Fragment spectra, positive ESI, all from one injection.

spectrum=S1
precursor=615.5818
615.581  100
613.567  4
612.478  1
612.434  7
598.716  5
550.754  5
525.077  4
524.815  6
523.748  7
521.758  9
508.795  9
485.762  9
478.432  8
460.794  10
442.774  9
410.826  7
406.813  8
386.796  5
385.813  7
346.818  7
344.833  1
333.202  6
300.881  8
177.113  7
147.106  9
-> Tentative composition C38H76N2NaO2+. This ion alone may not settle the call. RT 9.5 min.

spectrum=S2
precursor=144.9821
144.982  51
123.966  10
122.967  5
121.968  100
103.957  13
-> Likely inorganic or metal-containing ion. (p = 0.80). RT 9.6 min.

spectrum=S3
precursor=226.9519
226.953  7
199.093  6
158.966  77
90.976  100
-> Reads as salt cluster ion (C3HO4F3Na3+). This scan alone may not settle the call. (p = 0.95). RT 9.5 min.

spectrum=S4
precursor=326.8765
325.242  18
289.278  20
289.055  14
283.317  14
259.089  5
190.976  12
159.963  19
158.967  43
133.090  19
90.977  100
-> Likely inorganic or metal-containing ion. (p = 0.80). RT 9.6 min.

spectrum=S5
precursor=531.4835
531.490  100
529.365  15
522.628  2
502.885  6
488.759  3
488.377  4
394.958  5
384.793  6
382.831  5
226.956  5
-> The ion is C32H64N2NaO2+. This ion alone may not settle the call. RT 9.7 min.

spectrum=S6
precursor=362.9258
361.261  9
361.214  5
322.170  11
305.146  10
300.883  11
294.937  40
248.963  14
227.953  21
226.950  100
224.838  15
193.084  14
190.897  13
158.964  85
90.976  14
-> Likely inorganic or metal-containing ion. (p = 0.80). RT 9.8 min.

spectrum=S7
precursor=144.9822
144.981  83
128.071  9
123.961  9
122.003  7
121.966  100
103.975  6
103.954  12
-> Likely inorganic or metal-containing ion. (p = 0.80). RT 9.6 min.

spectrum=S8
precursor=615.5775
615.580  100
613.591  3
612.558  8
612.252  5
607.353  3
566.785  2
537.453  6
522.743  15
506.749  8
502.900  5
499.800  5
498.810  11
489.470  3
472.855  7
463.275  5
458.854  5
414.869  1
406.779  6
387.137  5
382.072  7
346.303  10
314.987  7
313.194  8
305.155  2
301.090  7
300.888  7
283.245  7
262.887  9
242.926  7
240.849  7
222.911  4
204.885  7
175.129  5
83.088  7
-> Tentative composition C38H76N2NaO2+. This ion alone may not settle the call. RT 9.6 min.

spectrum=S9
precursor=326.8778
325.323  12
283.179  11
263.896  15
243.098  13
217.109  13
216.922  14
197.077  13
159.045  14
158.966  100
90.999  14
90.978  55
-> Reads as salt cluster ion (C2H6O6Cl2Na4K+). This scan alone may not settle the call. (p = 0.94). RT 9.6 min.

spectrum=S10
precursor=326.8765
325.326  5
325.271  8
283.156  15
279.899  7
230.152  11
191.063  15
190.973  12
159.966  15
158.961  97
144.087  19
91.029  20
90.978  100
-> Reads as salt cluster ion (C2H6O6Cl2Na4K+). This scan alone may not settle the call. (p = 0.94). RT 9.6 min.

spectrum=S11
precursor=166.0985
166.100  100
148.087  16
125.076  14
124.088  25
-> The ion is C8H12N3O+. This scan alone may not settle the call. (p = 0.96). RT 9.6 min.
Peaks: m/z 124.088 C6H10N3+ (C2H2O lost); m/z 148.087 C8H10N3+ (H2O lost)

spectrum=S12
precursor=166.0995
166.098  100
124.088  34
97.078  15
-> Tentative composition C8H12N3O+. This scan alone may not settle the call. RT 9.7 min.

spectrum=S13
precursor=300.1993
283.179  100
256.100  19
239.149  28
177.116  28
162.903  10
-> Tentative composition C19H26NO2+. This scan alone may not settle the call. Much of the strong signal is not assigned to this ion. RT 9.7 min.

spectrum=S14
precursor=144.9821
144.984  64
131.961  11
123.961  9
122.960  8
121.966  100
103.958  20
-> Likely inorganic or metal-containing ion. (p = 0.80). RT 9.6 min.

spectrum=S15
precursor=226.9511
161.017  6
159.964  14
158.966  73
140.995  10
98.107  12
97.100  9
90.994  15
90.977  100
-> Reads as salt cluster ion (C3HO4F3Na3+). This scan alone may not settle the call. (p = 0.95). RT 9.5 min.

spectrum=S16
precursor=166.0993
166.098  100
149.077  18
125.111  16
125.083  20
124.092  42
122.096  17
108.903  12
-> Tentative composition C8H12N3O+. This scan alone may not settle the call. RT 9.5 min.

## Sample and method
Organism or sample type: Homo sapiens
Instrument: maXis
Preparation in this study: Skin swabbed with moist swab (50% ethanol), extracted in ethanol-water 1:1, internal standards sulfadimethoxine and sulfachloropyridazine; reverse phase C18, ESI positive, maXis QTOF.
Clinical group: healthy
Extract: ethanol-water 1:1
Material: facial skin swab
Method: C18 reverse phase, ESI positive, maXis
Study: Shiseido skin samples
Repository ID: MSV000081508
